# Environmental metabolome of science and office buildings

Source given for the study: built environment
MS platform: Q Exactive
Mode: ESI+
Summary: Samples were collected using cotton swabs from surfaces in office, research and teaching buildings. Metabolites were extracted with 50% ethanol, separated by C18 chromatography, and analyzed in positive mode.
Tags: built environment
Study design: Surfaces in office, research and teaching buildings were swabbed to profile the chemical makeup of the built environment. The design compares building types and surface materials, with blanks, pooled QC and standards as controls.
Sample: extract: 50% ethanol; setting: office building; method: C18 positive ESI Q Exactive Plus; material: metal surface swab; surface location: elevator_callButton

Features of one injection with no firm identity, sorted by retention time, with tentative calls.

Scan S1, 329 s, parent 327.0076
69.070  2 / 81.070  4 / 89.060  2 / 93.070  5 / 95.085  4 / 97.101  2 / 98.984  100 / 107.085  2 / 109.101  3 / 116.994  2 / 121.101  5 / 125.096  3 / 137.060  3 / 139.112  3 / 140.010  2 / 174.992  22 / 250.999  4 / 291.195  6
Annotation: Tentative composition C9H19Cl3O4P+. (p = 0.80).
Structure candidates for C9H18Cl3O4P [M+H]+, most likely first: Tris(2-chloropropyl) phosphate, CC(Cl)COP(=O)(OCC(C)Cl)OCC(C)Cl 0.36; Tris(1-chloro-2-propyl)phosphate, CC(CCl)OP(=O)(OC(C)CCl)OC(C)CCl 0.17; bis(1-chloropropan-2-yl) 2-chloropropyl phosphate, CC(Cl)COP(=O)(OC(C)CCl)OC(C)CCl 0.06; 1-chloropropan-2-yl bis(2-chloropropyl) phosphate, CC(Cl)COP(=O)(OCC(C)Cl)OC(C)CCl 0.04; Tris(3-chloropropyl) phosphate, O=P(OCCCCl)(OCCCCl)OCCCCl 0.04; something else 0.33
Peaks: 121.101: C9H13+; 95.085: C7H11+; 93.070: C7H9+

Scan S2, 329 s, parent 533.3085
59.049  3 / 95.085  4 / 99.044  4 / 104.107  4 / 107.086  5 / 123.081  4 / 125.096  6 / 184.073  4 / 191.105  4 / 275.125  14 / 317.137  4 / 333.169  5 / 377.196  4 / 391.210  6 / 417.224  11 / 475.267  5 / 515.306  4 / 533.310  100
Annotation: Tentative composition C28H46NaO8+. (p = 0.56).
Peaks: 533.310: precursor; 417.224: C22H34NaO6+ (loss of C6H12O2); 377.196: C21H29O6+ (loss of C7H17NaO2); 333.169: C19H25O5+; 275.125: C14H20NaO4+; 191.105: C10H16NaO2+; 184.073: C9H12O4+•; 125.096: C8H13O+; 123.081: C8H11O+; 107.086: C8H11+; 99.044: C5H7O2+; 95.085: C7H11+; 59.049: C3H7O+

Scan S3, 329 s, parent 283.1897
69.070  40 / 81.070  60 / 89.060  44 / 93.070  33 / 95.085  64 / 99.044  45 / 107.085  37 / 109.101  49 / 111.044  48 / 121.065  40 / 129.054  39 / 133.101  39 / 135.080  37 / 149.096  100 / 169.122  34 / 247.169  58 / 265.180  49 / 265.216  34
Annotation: Ion C16H27O4+, likely [M+H]+ of C16H26O4; structure open. A better scan would help confirm this. (p = 0.70).
Structure candidates for C16H26O4 [M+H]+, most likely first: CCCCCC=CC=CCOC(=O)CCCCC(=O)O (in silico) 0.08; 6-(3,7-dimethylocta-2,6-dienoxy)-6-oxohexanoic acid, CC(C)=CCCC(C)=CCOC(=O)CCCCC(=O)O 0.05; something else 0.87
Peaks: 265.180: C16H25O3+ (loss of H2O); 247.169: C16H23O2+ (loss of 2 H2O); 169.122: C10H17O2+ (loss of C6H10O2); 149.096: C10H13O+ (loss of C6H14O3); 135.080: C9H11O+ (loss of C7H16O3); 133.101: C10H13+ (loss of C6H14O4); 129.054: C6H9O3+ (loss of C10H18O); 121.065: C8H9O+ (loss of C8H18O3); 111.044: C6H7O2+ (loss of C10H20O2); 109.101: C8H13+ (loss of C8H14O4); 107.085: C8H11+ (loss of C8H16O4); 99.044: C5H7O2+ (loss of C11H20O2); 95.085: C7H11+ (loss of C9H16O4); 93.070: C7H9+ (loss of C9H18O4); 81.070: C6H9+; 69.070: C5H9+
